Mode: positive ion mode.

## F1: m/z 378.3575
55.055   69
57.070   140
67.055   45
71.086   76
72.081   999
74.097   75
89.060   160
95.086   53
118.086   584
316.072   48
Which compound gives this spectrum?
By mass alone: 118.086 C5H12NO2+, 95.086 C7H11+, 89.060 C4H9O2+, 72.081 C4H10N+, 71.086 C5H11+, 55.055 C4H7+. Possible markers: 89.060 (polyethylene glycol unit). No confident formula. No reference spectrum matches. RT 5.8 min.

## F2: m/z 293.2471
67.055   802 <C5H7+>
81.070   999 <C6H9+>
93.070   323 <C7H9+>
95.086   905 <C7H11+ (C12H22O2 lost)>
107.086   275 <C8H11+ (C11H22O2 lost)>
109.101   386 <C8H13+ (C11H20O2 lost)>
121.101   294 <C9H13+ (C10H20O2 lost)>
123.117   215 <C9H15+ (C10H18O2 lost)>
149.096   205 <C10H13O+ (C9H20O lost)>
243.210   302 <C18H27+ (CH6O2 lost)>
What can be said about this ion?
A weak lead: FA 18:3 methyl ester, C19H32O2, [M+H]+. (p = 0.59). RT 5.8 min.

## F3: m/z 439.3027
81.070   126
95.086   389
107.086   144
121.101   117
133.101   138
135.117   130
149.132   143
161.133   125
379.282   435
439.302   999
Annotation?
Neutral losses: C2H4O2 to 379.282. By mass alone: 161.133 C12H17+, 149.132 C11H17+, 135.117 C10H15+, 133.101 C10H13+, 107.086 C8H11+, 95.086 C7H11+, 81.070 C6H9+. Formula candidates: C23H44NaO6+, score 0.11. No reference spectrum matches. RT 5.8 min.

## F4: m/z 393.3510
55.055   207 <C4H7+>
57.071   252 <C4H9+>
69.070   307 <C5H9+>
81.070   398 <C6H9+>
83.086   999 <C6H11+>
95.086   168 <C7H11+>
107.086   181 <C8H11+>
157.100   171
218.271   293
393.350   201 <precursor>
Identity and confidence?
Tentative composition C29H45+. (p = 0.83). RT 5.8 min.
Structure candidates, most likely first: 7alpha-Hydroxystigmasterol, CCC(C=CC(C)C1CCC2C3C(O)C=C4CC(O)CCC4(C)C3CCC12C)C(C)C as [M+H-2H2O]+: 0.08; CCC(C=CC(C)C1CCC2C3C=CC4=CC=CCC4(C)C3CCC12C)C(C)C as [M+H]+: 0.05; CCC(C=CC(C)C1CCC2C3CC=C4CC(O)CC(O)C4(C)C3CCC12C)C(C)C as [M+H-2H2O]+: 0.05; not listed: 0.82

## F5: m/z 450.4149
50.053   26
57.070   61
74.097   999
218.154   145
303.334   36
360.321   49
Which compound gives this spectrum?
By mass alone: 74.097 C4H12N+, 57.070 C4H9+. No confident formula. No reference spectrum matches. RT 5.9 min.

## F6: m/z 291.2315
57.071   625 <C4H9+>
81.070   242 <C6H9+>
85.065   185 <C5H9O+>
93.070   278 <C7H9+ (C12H22O2 lost)>
95.086   161 <C7H11+ (C12H20O2 lost)>
107.086   223 <C8H11+ (C11H20O2 lost)>
121.101   143 <C9H13+ (C10H18O2 lost)>
135.117   235 <C10H15+ (C9H16O2 lost)>
179.107   999 <C11H15O2+ (C8H16 lost)>
291.231   233 <precursor>
Best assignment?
Tentative composition C19H31O2+. This spectrum alone may not be enough to confirm it. (p = 0.70). RT 5.9 min.

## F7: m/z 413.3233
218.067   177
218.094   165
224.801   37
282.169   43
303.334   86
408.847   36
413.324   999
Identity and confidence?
Ion formula C22H46NaO5+; adduct and structure open. This ion alone may not settle the call. RT 5.9 min.

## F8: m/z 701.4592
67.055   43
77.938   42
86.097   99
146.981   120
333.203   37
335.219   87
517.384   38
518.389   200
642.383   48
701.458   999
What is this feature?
By mass alone: 86.097 C5H12N+, 67.055 C5H7+. Possible markers: 86.097 (leucine or isoleucine immonium). No confident formula. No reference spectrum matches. RT 6.0 min.

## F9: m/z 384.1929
57.071   115 <C4H9+ (*CCCC)>
74.097   999 <C4H12N+>
219.165   217
272.068   583 <C16H11NNaO2+ (C8H16 lost)>
303.314   41
384.192   628 <precursor>
Annotation?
Likely Octocrylene, CCCCC(CC)COC(=O)C(C#N)=C(c1ccccc1)c1ccccc1 (C24H27NO2, [M+Na]+). (p = 0.87). RT 6.0 min.
Structure candidates for C24H27NO2 [M+Na]+, most likely first: Octocrylene, CCCCC(CC)COC(=O)C(C#N)=C(c1ccccc1)c1ccccc1: 0.87; not listed: 0.13

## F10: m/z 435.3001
57.071   125 <C4H9+>
74.097   999 <C4H12N+>
Annotation?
Tentative composition C28H39N2O2+. (p = 0.66). RT 6.0 min.

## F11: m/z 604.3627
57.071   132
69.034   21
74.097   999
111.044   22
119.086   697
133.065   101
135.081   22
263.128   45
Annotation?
Formula candidates: C37H50NO6+, score 0.76. Assuming C37H50NO6+: fragment formulas: 263.128 C15H19O4+, 133.065 C9H9O+, 119.086 C9H11+, 74.097 C4H12N+, 57.071 C4H9+. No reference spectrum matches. RT 6.0 min.

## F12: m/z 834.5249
71.074   80
81.070   50 <C6H9+>
86.097   566 <C5H12N+>
146.982   479 <C2H5NaO4P+>
184.073   248
565.384   53 <C27H59NaO8P+>
605.413   112
633.440   51
651.459   999 <C32H69NaO9P+ (C12H9NO lost)>
775.451   107
What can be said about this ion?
Tentative composition C44H78NNaO10P+. This spectrum alone may not be enough to confirm it. (p = 0.61). RT 6.0 min.

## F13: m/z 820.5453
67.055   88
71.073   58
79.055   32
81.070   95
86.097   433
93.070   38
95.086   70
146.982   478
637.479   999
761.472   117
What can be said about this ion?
Tentative composition C44H80NNaO9P+. RT 6.1 min.

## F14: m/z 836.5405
67.055   97 <C5H7+>
71.074   89
86.097   847 <C5H12N+>
146.982   999 <C2H5NaO4P+>
184.073   95
525.356   256
565.385   347 <C27H59NaO8P+>
635.464   86
653.474   479
689.380   123
What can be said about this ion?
Likely formula C44H80NO10P ([M+Na]+, ion C44H80NNaO10P+). Class: Glycerophospholipids. (p = 0.76). RT 6.1 min.

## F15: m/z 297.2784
57.071   554 <C4H9+>
69.070   999 <C5H9+>
71.086   412 <C5H11+>
81.070   576 <C6H9+>
83.086   731 <C6H11+>
95.086   539 <C7H11+>
97.101   598 <C7H13+>
121.101   409 <C9H13+ (C10H24O2 lost)>
135.117   474 <C10H15+ (C9H22O2 lost)>
149.132   360 <C11H17+ (C8H20O2 lost)>
What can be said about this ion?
A weak lead: FA 18:1 methyl ester, C19H36O2, [M+H]+. (p = 0.64). RT 6.1 min.

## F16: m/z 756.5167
67.055   710 <C5H7+>
79.055   375 <C6H7+>
81.070   638 <C6H9+>
93.070   480 <C7H9+>
95.086   453 <C7H11+>
105.070   253 <C8H9+>
109.101   274 <C8H13+>
121.101   284 <C9H13+>
184.073   350 <C5H15NO4P+>
597.487   999 <C32H70O7P+ (C9H5NO2 lost)>
What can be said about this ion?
Tentative composition C41H75NO9P+. (p = 0.62). RT 6.1 min.

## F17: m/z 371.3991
57.071   186 <C4H9+>
73.047   82
74.097   999 <C4H12N+>
91.058   348
285.009   126
298.311   103 <C19H40NO+ (C4H11N lost)>
299.060   78
327.747   52
365.322   60
Best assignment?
Tentative composition C23H51N2O+. (p = 0.77). RT 6.1 min.

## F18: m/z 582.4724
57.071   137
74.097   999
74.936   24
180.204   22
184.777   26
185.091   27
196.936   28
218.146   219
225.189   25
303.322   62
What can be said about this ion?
By mass alone: 74.097 C4H12N+. Formula candidates: C34H64NO6+, score 0.20. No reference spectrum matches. RT 6.2 min.

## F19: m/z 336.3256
55.055   428 <C4H7+>
67.055   583 <C5H7+>
69.070   907 <C5H9+>
81.070   999 <C6H9+>
83.086   799 <C6H11+>
95.086   976 <C7H11+>
97.101   616 <C7H13+>
109.101   621 <C8H13+>
121.101   323 <C9H13+>
319.299   478 <C22H39O+ (NH3 lost)>
Annotation?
A weak lead: FA 22:2 amide, C22H41NO, [M+H]+. (p = 0.61). RT 6.2 min.

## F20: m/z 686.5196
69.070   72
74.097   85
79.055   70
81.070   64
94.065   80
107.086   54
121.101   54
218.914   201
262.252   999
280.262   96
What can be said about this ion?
Tentative composition C38H72NO9+. RT 6.2 min.

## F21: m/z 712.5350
81.070   67 <C6H9+>
94.066   117 <C6H8N+>
95.086   77 <C7H11+>
108.081   69 <C7H10N+>
119.086   79 <C9H11+>
133.101   79 <C10H13+>
231.211   71 <C17H27+>
248.238   127 <C17H30N+>
260.237   999 <C18H30N+>
278.247   133
Best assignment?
A weak lead: HexCer 34:3;O3, C40H73NO9, [M+H]+. (p = 0.69). RT 6.2 min.

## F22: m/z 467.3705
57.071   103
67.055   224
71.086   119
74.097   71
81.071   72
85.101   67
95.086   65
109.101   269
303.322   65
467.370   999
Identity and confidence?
By mass alone: 109.101 C8H13+, 95.086 C7H11+, 85.101 C6H13+, 74.097 C4H12N+, 71.086 C5H11+. No confident formula. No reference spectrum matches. RT 6.3 min.

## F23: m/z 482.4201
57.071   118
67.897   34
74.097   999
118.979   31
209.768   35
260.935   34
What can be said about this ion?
Formula candidates: C29H56NO4+, score 0.72. Assuming C29H56NO4+: fragment formulas: 74.097 C4H12N+, 57.071 C4H9+. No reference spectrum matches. RT 6.3 min.

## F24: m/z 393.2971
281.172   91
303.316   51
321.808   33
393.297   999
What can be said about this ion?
Tentative composition C22H42NaO4+. RT 6.3 min.

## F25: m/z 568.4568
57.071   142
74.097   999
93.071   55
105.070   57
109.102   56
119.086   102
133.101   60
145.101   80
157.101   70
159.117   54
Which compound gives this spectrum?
Formula candidates: C33H62NO6+, score 0.87. Assuming C33H62NO6+: main product ions: 159.117 C12H15+, 157.101 C12H13+, 145.101 C11H13+, 133.101 C10H13+, 119.086 C9H11+, 109.102 C8H13+, 105.070 C8H9+, 93.071 C7H9+, 57.071 C4H9+. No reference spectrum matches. RT 6.3 min.

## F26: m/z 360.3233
58.066   468 <C3H8N+>
74.097   44 <C4H12N+>
91.055   999 <C7H7+>
149.819   47
157.859   35
169.846   35
190.992   39
206.764   34
222.069   36
268.299   527
Identity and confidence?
A weak lead: FA 22:1 amide, C22H43NO, [M+Na]+. This ion alone may not settle the call. (p = 0.91). RT 6.4 min.

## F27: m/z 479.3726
57.071   169 <C4H9+>
69.070   70 <C5H9+>
71.086   59 <C5H11+>
85.102   85 <C6H13+>
139.039   617 <C7H7O3+>
153.055   184 <C8H9O3+>
181.049   999 <C9H9O4+>
303.314   74
303.348   51
397.396   56
Identity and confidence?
Tentative composition C29H51O5+. (p = 0.66). RT 6.4 min.

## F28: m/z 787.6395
74.097   110 <C4H12N+>
94.065   53 <C6H8N+>
119.085   40 <C9H11+>
121.101   39
250.253   80 <C17H32N+>
262.253   999 <C18H32N+>
272.258   56
280.264   82 <C18H34NO+>
516.477   114
534.485   47
Identity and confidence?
Likely formula C44H83NO9 ([M+NH4]+, ion C44H87N2O9+). (p = 0.77). RT 6.5 min.

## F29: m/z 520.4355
57.071   122 <C4H9+>
71.086   31
74.097   999 <C4H12N+>
139.039   56 <C7H7O3+>
153.054   32
181.050   86 <C9H9O4+>
303.325   116
339.855   31
352.863   29
447.346   44
Identity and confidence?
Tentative composition C32H58NO4+. (p = 0.53). RT 6.6 min.

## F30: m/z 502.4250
57.070   184 <C4H9+>
69.070   560 <C5H9+>
74.097   686 <C4H12N+>
83.086   254 <C6H11+>
97.101   147 <C7H13+>
151.075   149 <C9H11O2+>
167.070   999 <C9H11O3+>
193.086   125 <C11H13O3+>
207.102   152 <C12H15O3+>
429.336   137 <C28H45O3+ (C4H11N lost)>
Identity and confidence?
Tentative composition C32H56NO3+. (p = 0.54). RT 6.6 min.

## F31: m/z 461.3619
57.071   243 <C4H9+>
69.071   239 <C5H9+>
71.086   210 <C5H11+>
81.070   160 <C6H9+>
83.086   182 <C6H11+>
95.086   147 <C7H11+>
165.055   639 <C9H9O3+>
167.070   999 <C9H11O3+>
205.086   157 <C12H13O3+>
303.319   186
Best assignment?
Tentative composition C29H49O4+. (p = 0.83). RT 6.6 min.

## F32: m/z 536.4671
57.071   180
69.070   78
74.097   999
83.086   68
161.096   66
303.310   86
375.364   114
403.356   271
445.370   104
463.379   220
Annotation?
Formula candidates: C33H62NO4+, score 0.74. Assuming C33H62NO4+: peaks explained: 463.379 C29H51O4+, 161.096 C11H13O+, 83.086 C6H11+, 74.097 C4H12N+, 69.070 C5H9+, 57.071 C4H9+. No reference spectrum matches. RT 6.7 min.

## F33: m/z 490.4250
57.071   128 <C4H9+>
71.086   61 <C5H11+>
74.097   999 <C4H12N+>
137.059   43 <C8H9O2+>
153.055   305 <C8H9O3+>
179.069   36
193.086   83 <C11H13O3+>
303.335   47
417.339   77
443.360   32
What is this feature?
Tentative composition C31H56NO3+. (p = 0.76). RT 6.7 min.

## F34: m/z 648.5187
67.055   759 <C5H7+>
79.055   403 <C6H7+>
81.070   999 <C6H9+>
93.070   667 <C7H9+>
95.086   896 <C7H11+>
107.086   440 <C8H11+>
109.101   408 <C8H13+>
121.101   374 <C9H13+>
218.136   806
337.271   543
What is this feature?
Tentative composition C39H70NO6+. RT 6.7 min.

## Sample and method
Instrument: Q Exactive HF
Study design: Non-targeted metabolomics of extracts from Streptomyces isolates, intended for natural product discovery in a teaching class. Extracts of several isolates are compared with a media blank and a QC mix.
Run type: medium control
Title: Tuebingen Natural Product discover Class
